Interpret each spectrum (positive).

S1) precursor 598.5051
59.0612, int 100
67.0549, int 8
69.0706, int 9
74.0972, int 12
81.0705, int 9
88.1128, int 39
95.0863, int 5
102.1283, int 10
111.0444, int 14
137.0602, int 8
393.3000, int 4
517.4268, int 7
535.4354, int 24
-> Best ion formula, uncertain: C35H68NO6+. This spectrum alone may not be enough to confirm it. Elutes at 3.3 min.

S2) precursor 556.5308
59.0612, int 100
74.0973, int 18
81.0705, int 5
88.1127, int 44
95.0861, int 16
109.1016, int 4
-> Small ions: 95.0861 C7H11+, 88.1127 C5H14N+, 81.0705 C6H9+, 74.0973 C4H12N+, 59.0612 C2H7N2+. Elutes at 3.2 min.

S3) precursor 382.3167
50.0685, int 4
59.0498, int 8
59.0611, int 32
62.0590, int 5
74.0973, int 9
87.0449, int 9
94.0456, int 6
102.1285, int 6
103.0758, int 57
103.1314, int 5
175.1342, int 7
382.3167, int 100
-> Small ions: 102.1285 C6H16N+, 87.0449 C4H7O2+, 74.0973 C4H12N+, 59.0611 C2H7N2+, 59.0498 C3H7O+. Elutes at 3.2 min.

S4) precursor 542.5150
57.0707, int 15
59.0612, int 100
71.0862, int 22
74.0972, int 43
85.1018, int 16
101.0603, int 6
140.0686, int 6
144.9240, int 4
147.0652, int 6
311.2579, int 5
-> Small ions: 85.1018 C6H13+, 74.0972 C4H12N+, 71.0862 C5H11+, 59.0612 C2H7N2+, 57.0707 C4H9+. Elutes at 3.2 min.

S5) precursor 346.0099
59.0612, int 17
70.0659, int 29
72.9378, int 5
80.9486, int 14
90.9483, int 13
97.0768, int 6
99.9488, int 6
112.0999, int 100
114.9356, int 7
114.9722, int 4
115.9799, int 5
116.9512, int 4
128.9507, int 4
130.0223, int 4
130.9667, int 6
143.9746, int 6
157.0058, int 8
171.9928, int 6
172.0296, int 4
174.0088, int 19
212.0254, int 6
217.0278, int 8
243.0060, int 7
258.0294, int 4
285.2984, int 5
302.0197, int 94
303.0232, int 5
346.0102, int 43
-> Likely iron adduct ion: FeC10H14N2O8+. This scan alone may not settle the call. Confidence 0.61. Elutes at 3.2 min.

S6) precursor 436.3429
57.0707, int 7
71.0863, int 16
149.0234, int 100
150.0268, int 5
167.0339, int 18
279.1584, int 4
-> Ion C26H46NO4+, likely [M+NH4]+ of C26H42O4; structure open. Confidence 0.93. Elutes at 3.3 min.
Possible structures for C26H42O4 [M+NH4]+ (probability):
Dinonyl phthalate, CCCCCCCCCOC(=O)c1ccccc1C(=O)OCCCCCCCCC 0.11
Octyl decyl phthalate, CCCCCCCCCCOC(=O)c1ccccc1C(=O)OCCCCCCCC 0.05
1-O-heptyl 2-O-undecyl benzene-1,2-dicarboxylate, CCCCCCCCCCCOC(=O)c1ccccc1C(=O)OCCCCCCC 0.04
bis(2-ethylheptyl) benzene-1,2-dicarboxylate, CCCCCC(CC)COC(=O)c1ccccc1C(=O)OCC(CC)CCCCC 0.03
none of these 0.77

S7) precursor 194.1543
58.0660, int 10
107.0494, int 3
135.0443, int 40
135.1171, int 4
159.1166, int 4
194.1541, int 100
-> Ion C12H20NO+, likely [M+H]+ of C12H19NO; structure open. Elutes at 3.2 min.

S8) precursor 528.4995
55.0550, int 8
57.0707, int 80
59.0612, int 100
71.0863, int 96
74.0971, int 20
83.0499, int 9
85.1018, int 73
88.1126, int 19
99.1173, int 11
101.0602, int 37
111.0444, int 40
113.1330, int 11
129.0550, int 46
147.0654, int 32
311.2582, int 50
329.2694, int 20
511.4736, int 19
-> Neutral losses: NH3 to 511.4736. Ion formula C32H66NO4+; adduct and structure open. Confidence 0.95. Elutes at 3.3 min.

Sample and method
Organism or sample type: Homo sapiens
Material: plasma
Extract: chloroform/methanol (2:1)
Dataset: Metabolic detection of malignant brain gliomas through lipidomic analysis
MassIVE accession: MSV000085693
